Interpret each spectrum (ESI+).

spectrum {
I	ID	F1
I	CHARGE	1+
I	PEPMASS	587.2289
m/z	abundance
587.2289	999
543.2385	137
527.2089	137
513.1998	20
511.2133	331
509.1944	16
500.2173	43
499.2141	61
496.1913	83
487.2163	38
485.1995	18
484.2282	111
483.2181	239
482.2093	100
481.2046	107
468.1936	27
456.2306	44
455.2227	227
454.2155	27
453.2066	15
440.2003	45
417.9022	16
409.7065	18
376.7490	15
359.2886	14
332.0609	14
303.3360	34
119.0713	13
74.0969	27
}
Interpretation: Likely formula C35H30N4O5 ([M+H]+, ion C35H31N4O5+). Class: Tetrapyrroles and derivatives. It comes off at 11.5 min.
Chance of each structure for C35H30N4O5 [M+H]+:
- C=CC1=C(C)c2cc3[nH]c(c(C=CC(=O)O)c3C)c3c4nc(cc5[nH]c(cc1n2)c(C)c5C=C)C(C)=C4C(=O)C3C(=O)OC: 0.30
- not listed: 0.70
Assigned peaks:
- 587.2289 precursor
- 527.2089 C33H27N4O3+
- 511.2133 C33H27N4O2+
- 499.2141 C32H27N4O2+
- 496.1913 C34H26NO3+
- 487.2163 C33H29NO3+•
- 485.1995 C31H25N4O2+
- 484.2282 C34H30NO2+
- 482.2093 C29H28N3O4+
- 481.2046 C32H25N4O+
- 468.1936 C28H26N3O4+
- 119.0713 C5H11O3+
- 74.0969 C4H12N+

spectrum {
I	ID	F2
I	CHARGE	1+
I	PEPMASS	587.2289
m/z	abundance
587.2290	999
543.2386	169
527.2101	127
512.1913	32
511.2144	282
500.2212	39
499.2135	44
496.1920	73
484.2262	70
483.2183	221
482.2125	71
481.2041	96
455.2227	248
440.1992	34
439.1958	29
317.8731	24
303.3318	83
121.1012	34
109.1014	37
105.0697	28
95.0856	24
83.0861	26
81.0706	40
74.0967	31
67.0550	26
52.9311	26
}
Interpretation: Likely formula C35H30N4O5 ([M+H]+, ion C35H31N4O5+). Class: Tetrapyrroles and derivatives. It comes off at 11.6 min.
Chance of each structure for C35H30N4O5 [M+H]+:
- C=CC1=C(C)c2cc3[nH]c(c(C=CC(=O)O)c3C)c3c4nc(cc5[nH]c(cc1n2)c(C)c5C=C)C(C)=C4C(=O)C3C(=O)OC: 0.30
- not listed: 0.70
Assigned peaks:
- 587.2290 precursor
- 527.2101 C33H27N4O3+
- 511.2144 C33H27N4O2+
- 499.2135 C32H27N4O2+
- 496.1920 C34H26NO3+
- 482.2125 C34H28NO2+
- 481.2041 C32H25N4O+
- 440.1992 C27H26N3O3+
- 439.1958 C32H25NO+•
- 121.1012 C9H13+
- 109.1014 C8H13+
- 105.0697 C8H9+
- 95.0856 C7H11+
- 83.0861 C6H11+
- 81.0706 C6H9+
- 74.0967 C4H12N+
- 67.0550 C5H7+

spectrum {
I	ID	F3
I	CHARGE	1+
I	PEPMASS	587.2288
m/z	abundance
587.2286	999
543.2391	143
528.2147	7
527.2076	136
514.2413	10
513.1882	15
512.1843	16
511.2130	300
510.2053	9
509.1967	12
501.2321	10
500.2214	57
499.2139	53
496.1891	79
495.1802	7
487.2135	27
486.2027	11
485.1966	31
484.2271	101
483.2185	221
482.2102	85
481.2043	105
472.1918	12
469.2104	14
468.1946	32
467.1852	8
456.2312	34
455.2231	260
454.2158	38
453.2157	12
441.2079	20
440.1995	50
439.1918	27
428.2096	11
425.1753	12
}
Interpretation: Likely formula C35H30N4O5 ([M+H]+, ion C35H31N4O5+). Class: Tetrapyrroles and derivatives. It comes off at 11.2 min.
Chance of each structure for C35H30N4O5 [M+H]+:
- C=CC1=C(C)c2cc3[nH]c(c(C=CC(=O)O)c3C)c3c4nc(cc5[nH]c(cc1n2)c(C)c5C=C)C(C)=C4C(=O)C3C(=O)OC: 0.30
- not listed: 0.70
Assigned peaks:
- 587.2286 precursor
- 543.2391 C34H31N4O3+
- 511.2130 C33H27N4O2+
- 500.2214 C32H28N4O2+•
- 499.2139 C32H27N4O2+
- 496.1891 C29H26N3O5+
- 487.2135 C31H27N4O2+
- 485.1966 C28H27N3O5+•
- 481.2043 C32H25N4O+
- 472.1918 C32H26NO3+
- 456.2312 C31H28N4+•

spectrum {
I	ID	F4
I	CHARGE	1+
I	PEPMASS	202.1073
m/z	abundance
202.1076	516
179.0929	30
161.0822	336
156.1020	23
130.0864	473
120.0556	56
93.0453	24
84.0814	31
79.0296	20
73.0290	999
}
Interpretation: The ion is C9H16NO4+. Class: Carboxylic acids and derivatives. A better scan would help confirm this. It comes off at 11.3 min.
Assigned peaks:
- 202.1076 precursor
- 161.0822 C7H13O4+
- 130.0864 C6H12NO2+
- 73.0290 C3H5O2+

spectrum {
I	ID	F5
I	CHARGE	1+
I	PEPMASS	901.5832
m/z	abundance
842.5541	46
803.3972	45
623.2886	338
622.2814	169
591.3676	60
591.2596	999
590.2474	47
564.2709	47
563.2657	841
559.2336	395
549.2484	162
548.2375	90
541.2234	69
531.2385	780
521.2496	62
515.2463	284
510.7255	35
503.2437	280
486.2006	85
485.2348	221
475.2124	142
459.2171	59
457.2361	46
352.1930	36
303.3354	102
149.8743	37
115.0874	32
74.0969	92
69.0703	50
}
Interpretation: Likely formula C56H76N4O6 ([M+H]+, ion C56H77N4O6+). Class: Tetrapyrroles and derivatives. It comes off at 11.7 min.
Assigned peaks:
- 623.2886 C36H39N4O6+
- 622.2814 C36H38N4O6+•
- 563.2657 C34H35N4O4+
- 531.2385 C30H33N3O6+•
- 515.2463 C33H31N4O2+
- 503.2437 C31H35O6+
- 475.2124 C29H31O6+
- 459.2171 C29H31O5+
- 457.2361 C25H33N2O6+
- 74.0969 C4H12N+
- 69.0703 C5H9+

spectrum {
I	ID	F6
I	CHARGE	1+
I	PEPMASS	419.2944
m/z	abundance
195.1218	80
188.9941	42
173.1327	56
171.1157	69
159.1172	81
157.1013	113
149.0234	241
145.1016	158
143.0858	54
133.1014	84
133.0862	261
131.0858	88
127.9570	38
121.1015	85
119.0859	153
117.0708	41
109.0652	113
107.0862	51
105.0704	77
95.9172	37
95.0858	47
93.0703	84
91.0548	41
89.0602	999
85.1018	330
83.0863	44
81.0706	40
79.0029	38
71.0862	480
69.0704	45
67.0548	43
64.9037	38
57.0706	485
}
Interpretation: Small ions: 173.1327 C13H17+, 159.1172 C12H15+, 157.1013 C12H13+, 149.0234 C8H5O3+, 145.1016 C11H13+, 143.0858 C11H11+, 133.1014 C10H13+, 133.0862 C6H13O3+, 131.0858 C10H11+, 121.1015 C9H13+, 119.0859 C9H11+, 109.0652 C7H9O+, 107.0862 C8H11+, 105.0704 C8H9+, 93.0703 C7H9+, 89.0602 C4H9O2+, 85.1018 C6H13+, 71.0862 C5H11+, 57.0706 C4H9+. Commonly read as 149.0234 (phthalate), 133.0862 (polyethylene glycol unit), 89.0602 (polyethylene glycol unit), though other structures fit. It comes off at 11.4 min.

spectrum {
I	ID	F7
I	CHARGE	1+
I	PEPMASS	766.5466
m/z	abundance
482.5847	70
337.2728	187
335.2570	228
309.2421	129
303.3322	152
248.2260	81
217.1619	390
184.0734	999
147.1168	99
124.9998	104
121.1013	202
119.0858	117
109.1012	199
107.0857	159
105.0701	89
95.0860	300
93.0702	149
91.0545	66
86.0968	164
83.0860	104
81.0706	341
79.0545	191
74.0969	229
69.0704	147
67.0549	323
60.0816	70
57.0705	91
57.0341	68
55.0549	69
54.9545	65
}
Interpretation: Small ions: 147.1168 C11H15+, 121.1013 C9H13+, 119.0858 C9H11+, 109.1012 C8H13+, 107.0857 C8H11+, 105.0701 C8H9+, 95.0860 C7H11+, 93.0702 C7H9+, 91.0545 C7H7+, 86.0968 C5H12N+, 83.0860 C6H11+, 81.0706 C6H9+, 79.0545 C6H7+, 74.0969 C4H12N+, 69.0704 C5H9+, 67.0549 C5H7+, 57.0705 C4H9+, 57.0341 C3H5O+, 55.0549 C4H7+. It comes off at 11.6 min.

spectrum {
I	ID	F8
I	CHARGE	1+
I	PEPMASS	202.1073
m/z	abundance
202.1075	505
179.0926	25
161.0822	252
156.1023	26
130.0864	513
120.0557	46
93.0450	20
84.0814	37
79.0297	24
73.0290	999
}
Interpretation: The ion is C9H16NO4+. Class: Carboxylic acids and derivatives. A better scan would help confirm this. It comes off at 11.7 min.
Assigned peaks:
- 202.1075 precursor
- 161.0822 C7H13O4+
- 130.0864 C6H12NO2+
- 73.0290 C3H5O2+

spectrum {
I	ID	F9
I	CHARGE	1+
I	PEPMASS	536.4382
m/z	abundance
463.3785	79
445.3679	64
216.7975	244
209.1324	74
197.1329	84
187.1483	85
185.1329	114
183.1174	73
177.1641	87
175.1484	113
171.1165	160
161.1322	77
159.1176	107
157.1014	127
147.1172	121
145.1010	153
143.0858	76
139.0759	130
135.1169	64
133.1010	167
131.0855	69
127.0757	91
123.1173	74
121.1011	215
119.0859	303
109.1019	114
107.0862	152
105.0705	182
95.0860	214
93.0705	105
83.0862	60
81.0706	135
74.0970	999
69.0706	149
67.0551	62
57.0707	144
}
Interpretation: Small ions: 159.1176 C12H15+, 157.1014 C12H13+, 147.1172 C11H15+, 143.0858 C11H11+, 139.0759 C8H11O2+, 135.1169 C10H15+, 131.0855 C10H11+, 127.0757 C7H11O2+, 123.1173 C9H15+, 121.1011 C9H13+, 119.0859 C9H11+, 109.1019 C8H13+, 107.0862 C8H11+, 105.0705 C8H9+, 95.0860 C7H11+, 93.0705 C7H9+, 83.0862 C6H11+, 81.0706 C6H9+, 74.0970 C4H12N+. It comes off at 11.6 min.

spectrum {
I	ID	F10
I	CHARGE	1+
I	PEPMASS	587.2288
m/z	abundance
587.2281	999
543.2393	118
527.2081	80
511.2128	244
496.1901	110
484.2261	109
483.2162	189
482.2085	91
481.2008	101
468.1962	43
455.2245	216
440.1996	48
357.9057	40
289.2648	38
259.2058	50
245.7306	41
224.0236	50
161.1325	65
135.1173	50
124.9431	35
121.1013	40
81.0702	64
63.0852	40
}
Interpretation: Likely formula C35H30N4O5 ([M+H]+, ion C35H31N4O5+). Class: Tetrapyrroles and derivatives. It comes off at 11.7 min.
Chance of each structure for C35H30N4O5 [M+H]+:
- C=CC1=C(C)c2cc3[nH]c(c(C=CC(=O)O)c3C)c3c4nc(cc5[nH]c(cc1n2)c(C)c5C=C)C(C)=C4C(=O)C3C(=O)OC: 0.30
- not listed: 0.70
Assigned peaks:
- 587.2281 precursor
- 543.2393 C34H31N4O3+
- 527.2081 C33H27N4O3+
- 496.1901 C32H24N4O2+•
- 482.2085 C29H28N3O4+
- 481.2008 C29H27N3O4+•
- 161.1325 C12H17+
- 135.1173 C10H15+
- 121.1013 C9H13+
- 81.0702 C6H9+

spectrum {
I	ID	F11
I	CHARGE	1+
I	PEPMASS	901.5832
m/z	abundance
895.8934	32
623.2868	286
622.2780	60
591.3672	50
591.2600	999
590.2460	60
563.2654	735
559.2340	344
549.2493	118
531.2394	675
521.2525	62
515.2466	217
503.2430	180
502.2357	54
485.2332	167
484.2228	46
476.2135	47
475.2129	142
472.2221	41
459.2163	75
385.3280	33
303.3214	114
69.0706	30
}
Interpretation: Likely formula C56H76N4O6 ([M+H]+, ion C56H77N4O6+). Class: Tetrapyrroles and derivatives. It comes off at 11.5 min.
Assigned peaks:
- 623.2868 C36H39N4O6+
- 563.2654 C34H35N4O4+
- 559.2340 C34H31N4O4+
- 531.2394 C33H31N4O3+
- 515.2466 C33H31N4O2+
- 502.2357 C29H32N3O5+
- 485.2332 C31H33O5+

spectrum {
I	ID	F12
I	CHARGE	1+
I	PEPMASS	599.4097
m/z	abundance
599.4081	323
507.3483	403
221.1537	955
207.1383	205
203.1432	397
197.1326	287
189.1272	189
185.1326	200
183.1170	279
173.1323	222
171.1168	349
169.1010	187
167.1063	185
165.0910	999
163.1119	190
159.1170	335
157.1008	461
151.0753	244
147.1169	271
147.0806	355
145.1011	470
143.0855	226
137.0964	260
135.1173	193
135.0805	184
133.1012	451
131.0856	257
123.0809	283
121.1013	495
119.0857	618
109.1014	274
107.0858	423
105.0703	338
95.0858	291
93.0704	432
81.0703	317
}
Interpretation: Best ion formula, uncertain: C40H55O4+. It comes off at 11.4 min.
Assigned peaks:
- 599.4081 precursor
- 507.3483 C33H47O4+
- 221.1537 C14H21O2+
- 207.1383 C13H19O2+
- 203.1432 C14H19O+
- 197.1326 C15H17+
- 189.1272 C13H17O+
- 185.1326 C14H17+
- 183.1170 C14H15+
- 173.1323 C13H17+
- 171.1168 C13H15+
- 169.1010 C13H13+
- 167.1063 C10H15O2+
- 165.0910 C10H13O2+
- 163.1119 C11H15O+
- 159.1170 C12H15+
- 157.1008 C12H13+
- 151.0753 C9H11O2+
- 147.1169 C11H15+
- 147.0806 C10H11O+
- 145.1011 C11H13+
- 143.0855 C11H11+
- 137.0964 C9H13O+
- 135.1173 C10H15+
- 135.0805 C9H11O+
- 133.1012 C10H13+
- 131.0856 C10H11+
- 123.0809 C8H11O+
- 121.1013 C9H13+
- 119.0857 C9H11+
- 109.1014 C8H13+
- 107.0858 C8H11+
- 105.0703 C8H9+
- 95.0858 C7H11+
- 93.0704 C7H9+
- 81.0703 C6H9+

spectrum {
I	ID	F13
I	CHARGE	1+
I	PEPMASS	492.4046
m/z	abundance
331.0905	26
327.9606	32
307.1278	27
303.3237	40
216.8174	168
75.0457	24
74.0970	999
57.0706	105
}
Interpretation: Formula candidates: C30H54NO4+ (score 0.83, explains 51%). The first would be C30H53NO4 as [M+H]+. Assuming C30H54NO4+: peaks explained: 74.0970 C4H12N+, 57.0706 C4H9+. It comes off at 11.7 min.

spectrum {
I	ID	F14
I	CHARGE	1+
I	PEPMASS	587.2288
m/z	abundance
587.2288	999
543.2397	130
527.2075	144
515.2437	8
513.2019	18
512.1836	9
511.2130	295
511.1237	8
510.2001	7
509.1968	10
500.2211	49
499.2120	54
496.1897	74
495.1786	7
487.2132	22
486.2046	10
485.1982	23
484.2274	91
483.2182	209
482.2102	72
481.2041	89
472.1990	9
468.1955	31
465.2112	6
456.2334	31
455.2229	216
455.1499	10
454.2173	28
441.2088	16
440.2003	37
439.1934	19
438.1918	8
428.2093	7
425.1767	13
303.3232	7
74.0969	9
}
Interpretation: Likely formula C35H30N4O5 ([M+H]+, ion C35H31N4O5+). Class: Tetrapyrroles and derivatives. It comes off at 11.3 min.
Chance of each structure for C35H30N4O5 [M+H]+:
- C=CC1=C(C)c2cc3[nH]c(c(C=CC(=O)O)c3C)c3c4nc(cc5[nH]c(cc1n2)c(C)c5C=C)C(C)=C4C(=O)C3C(=O)OC: 0.30
- not listed: 0.70
Assigned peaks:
- 587.2288 precursor
- 543.2397 C34H31N4O3+
- 511.2130 C33H27N4O2+
- 496.1897 C29H26N3O5+
- 487.2132 C31H27N4O2+
- 485.1982 C31H25N4O2+
- 481.2041 C32H25N4O+
- 456.2334 C33H30NO+
- 454.2173 C33H28NO+
- 439.1934 C30H23N4+

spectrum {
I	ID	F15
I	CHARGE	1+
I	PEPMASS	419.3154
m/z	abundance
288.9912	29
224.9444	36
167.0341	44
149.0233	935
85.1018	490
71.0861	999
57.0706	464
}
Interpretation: Likely formula C26H42O4 ([M+H]+, ion C26H43O4+). Class: Benzene and substituted derivatives. It comes off at 11.7 min.
Chance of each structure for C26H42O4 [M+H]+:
- Diisononyl phthalate, CC(C)CCCCCCOC(=O)c1ccccc1C(=O)OCCCCCCC(C)C: 0.30
- Bis(3,5,5-trimethylhexyl) phthalate, CC(CCOC(=O)c1ccccc1C(=O)OCCC(C)CC(C)(C)C)CC(C)(C)C: 0.05
- bis(2,4-dimethylheptyl) benzene-1,2-dicarboxylate, CCCC(C)CC(C)COC(=O)c1ccccc1C(=O)OCC(C)CC(C)CCC: 0.03
- not listed: 0.62
Assigned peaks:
- 167.0341 C8H7O4+
- 149.0233 C8H5O3+
- 85.1018 C6H13+
- 71.0861 C5H11+
- 57.0706 C4H9+

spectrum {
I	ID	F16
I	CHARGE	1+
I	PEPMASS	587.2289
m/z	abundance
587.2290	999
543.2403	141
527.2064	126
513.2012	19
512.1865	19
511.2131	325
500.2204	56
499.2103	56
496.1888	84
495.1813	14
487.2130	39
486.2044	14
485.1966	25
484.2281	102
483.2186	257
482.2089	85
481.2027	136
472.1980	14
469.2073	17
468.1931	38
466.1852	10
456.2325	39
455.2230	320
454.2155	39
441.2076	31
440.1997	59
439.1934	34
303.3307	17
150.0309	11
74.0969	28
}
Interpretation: Likely formula C35H30N4O5 ([M+H]+, ion C35H31N4O5+). Class: Tetrapyrroles and derivatives. It comes off at 11.4 min.
Chance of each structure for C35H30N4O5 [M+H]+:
- C=CC1=C(C)c2cc3[nH]c(c(C=CC(=O)O)c3C)c3c4nc(cc5[nH]c(cc1n2)c(C)c5C=C)C(C)=C4C(=O)C3C(=O)OC: 0.30
- not listed: 0.70
Assigned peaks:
- 587.2290 precursor
- 543.2403 C34H31N4O3+
- 512.1865 C34H26NO4+
- 511.2131 C33H27N4O2+
- 496.1888 C29H26N3O5+
- 487.2130 C31H27N4O2+
- 484.2281 C34H30NO2+
- 482.2089 C29H28N3O4+
- 468.1931 C28H26N3O4+
- 439.1934 C30H23N4+
- 74.0969 C4H12N+

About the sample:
Sample origin: Saccharina latissima
Mass spectrometer: Q Exactive HF
Preparation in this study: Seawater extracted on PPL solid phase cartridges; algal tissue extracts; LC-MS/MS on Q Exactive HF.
Material: algal tissue extract
Setting: kelp forest site 1
Study: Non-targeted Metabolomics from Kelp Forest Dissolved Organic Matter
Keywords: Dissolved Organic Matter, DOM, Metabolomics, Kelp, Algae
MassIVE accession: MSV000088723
